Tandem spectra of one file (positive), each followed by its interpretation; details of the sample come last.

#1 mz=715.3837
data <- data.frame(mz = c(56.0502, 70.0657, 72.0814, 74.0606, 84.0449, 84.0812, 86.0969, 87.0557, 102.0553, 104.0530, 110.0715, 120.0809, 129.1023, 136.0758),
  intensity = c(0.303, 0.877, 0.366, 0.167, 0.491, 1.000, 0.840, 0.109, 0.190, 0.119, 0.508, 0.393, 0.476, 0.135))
By mass alone: 120.0809 C8H10N+, 102.0553 C4H8NO2+, 87.0557 C3H7N2O+, 86.0969 C5H12N+, 84.0812 C5H10N+, 84.0449 C4H6NO+, 74.0606 C3H8NO+, 72.0814 C4H10N+, 70.0657 C4H8N+, 56.0502 C3H6N+. Often a marker: 120.0809 (phenylalanine immonium), 86.0969 (leucine or isoleucine immonium), 84.0812 (lysine or pipecolate immonium); isomers are possible. Formula: undetermined. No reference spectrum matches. RT 364 s.

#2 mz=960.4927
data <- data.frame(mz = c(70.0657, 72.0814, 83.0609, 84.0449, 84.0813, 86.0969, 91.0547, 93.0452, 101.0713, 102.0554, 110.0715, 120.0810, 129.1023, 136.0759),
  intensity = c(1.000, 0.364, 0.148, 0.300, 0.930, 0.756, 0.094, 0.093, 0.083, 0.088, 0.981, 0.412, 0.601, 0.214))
By mass alone: 120.0810 C8H10N+, 102.0554 C4H8NO2+, 101.0713 C4H9N2O+, 93.0452 C5H5N2+, 91.0547 C7H7+, 86.0969 C5H12N+, 84.0813 C5H10N+, 84.0449 C4H6NO+, 83.0609 C4H7N2+, 72.0814 C4H10N+, 70.0657 C4H8N+. Often a marker: 120.0810 (phenylalanine immonium), 86.0969 (leucine or isoleucine immonium), 84.0813 (lysine or pipecolate immonium); isomers are possible. Formula: undetermined. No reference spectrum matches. RT 364 s.

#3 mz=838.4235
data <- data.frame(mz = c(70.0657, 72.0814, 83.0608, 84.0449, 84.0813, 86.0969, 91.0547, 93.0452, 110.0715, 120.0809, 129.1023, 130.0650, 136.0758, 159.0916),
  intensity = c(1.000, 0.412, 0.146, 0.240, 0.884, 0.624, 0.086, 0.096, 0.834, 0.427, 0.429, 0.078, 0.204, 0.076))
By mass alone: 159.0916 C10H11N2+, 130.0650 C9H8N+, 120.0809 C8H10N+, 93.0452 C5H5N2+, 91.0547 C7H7+, 86.0969 C5H12N+, 84.0813 C5H10N+, 84.0449 C4H6NO+, 83.0608 C4H7N2+, 72.0814 C4H10N+, 70.0657 C4H8N+. Often a marker: 120.0809 (phenylalanine immonium), 86.0969 (leucine or isoleucine immonium), 84.0813 (lysine or pipecolate immonium); isomers are possible. Formula: undetermined. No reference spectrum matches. RT 365 s.

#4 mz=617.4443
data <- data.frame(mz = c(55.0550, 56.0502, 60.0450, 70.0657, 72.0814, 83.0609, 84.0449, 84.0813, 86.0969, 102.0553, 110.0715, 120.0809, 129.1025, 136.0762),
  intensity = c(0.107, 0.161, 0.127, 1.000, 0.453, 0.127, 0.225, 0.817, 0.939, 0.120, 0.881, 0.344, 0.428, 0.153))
By mass alone: 136.0762 C8H10NO+, 120.0809 C8H10N+, 102.0553 C4H8NO2+, 86.0969 C5H12N+, 84.0813 C5H10N+, 84.0449 C4H6NO+, 83.0609 C4H7N2+, 72.0814 C4H10N+, 70.0657 C4H8N+, 60.0450 C2H6NO+, 56.0502 C3H6N+, 55.0550 C4H7+. Often a marker: 136.0762 (tyrosine immonium), 120.0809 (phenylalanine immonium), 86.0969 (leucine or isoleucine immonium); isomers are possible. Formula: undetermined. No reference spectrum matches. RT 366 s.

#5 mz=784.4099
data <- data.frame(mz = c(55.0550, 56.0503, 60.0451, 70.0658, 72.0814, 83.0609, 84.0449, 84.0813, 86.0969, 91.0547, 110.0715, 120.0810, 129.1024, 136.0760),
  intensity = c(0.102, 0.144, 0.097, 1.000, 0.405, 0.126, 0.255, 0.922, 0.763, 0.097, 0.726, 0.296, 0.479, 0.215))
By mass alone: 120.0810 C8H10N+, 91.0547 C7H7+, 86.0969 C5H12N+, 84.0813 C5H10N+, 84.0449 C4H6NO+, 83.0609 C4H7N2+, 72.0814 C4H10N+, 70.0658 C4H8N+, 60.0451 C2H6NO+, 56.0503 C3H6N+, 55.0550 C4H7+. Often a marker: 120.0810 (phenylalanine immonium), 86.0969 (leucine or isoleucine immonium), 84.0813 (lysine or pipecolate immonium); isomers are possible. Formula: undetermined. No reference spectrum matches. RT 366 s.

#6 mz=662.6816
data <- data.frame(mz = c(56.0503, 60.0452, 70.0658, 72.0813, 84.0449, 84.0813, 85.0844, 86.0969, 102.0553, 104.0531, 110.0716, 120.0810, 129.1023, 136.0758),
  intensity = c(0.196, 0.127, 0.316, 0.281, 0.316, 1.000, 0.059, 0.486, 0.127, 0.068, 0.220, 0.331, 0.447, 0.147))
By mass alone: 120.0810 C8H10N+, 102.0553 C4H8NO2+, 86.0969 C5H12N+, 84.0813 C5H10N+, 84.0449 C4H6NO+, 72.0813 C4H10N+, 70.0658 C4H8N+, 60.0452 C2H6NO+, 56.0503 C3H6N+. Often a marker: 120.0810 (phenylalanine immonium), 86.0969 (leucine or isoleucine immonium), 84.0813 (lysine or pipecolate immonium); isomers are possible. Formula: undetermined. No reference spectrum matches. RT 369 s.

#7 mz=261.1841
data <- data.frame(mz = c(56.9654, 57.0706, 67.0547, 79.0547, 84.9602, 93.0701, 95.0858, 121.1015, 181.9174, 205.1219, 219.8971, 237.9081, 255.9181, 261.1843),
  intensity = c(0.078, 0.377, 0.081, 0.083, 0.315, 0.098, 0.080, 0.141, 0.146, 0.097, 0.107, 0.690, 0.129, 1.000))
Ion formula C17H25O2+; adduct and structure open. A better scan would help confirm this. RT 404 s.

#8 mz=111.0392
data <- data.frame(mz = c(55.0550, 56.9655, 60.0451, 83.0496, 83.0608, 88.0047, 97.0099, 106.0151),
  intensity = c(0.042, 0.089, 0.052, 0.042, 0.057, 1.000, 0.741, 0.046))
By mass alone: 60.0451 C2H6NO+. Formula: undetermined. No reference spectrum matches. RT 434 s.

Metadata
MS platform: Q Exactive Plus
Run type: pooled QC
Method: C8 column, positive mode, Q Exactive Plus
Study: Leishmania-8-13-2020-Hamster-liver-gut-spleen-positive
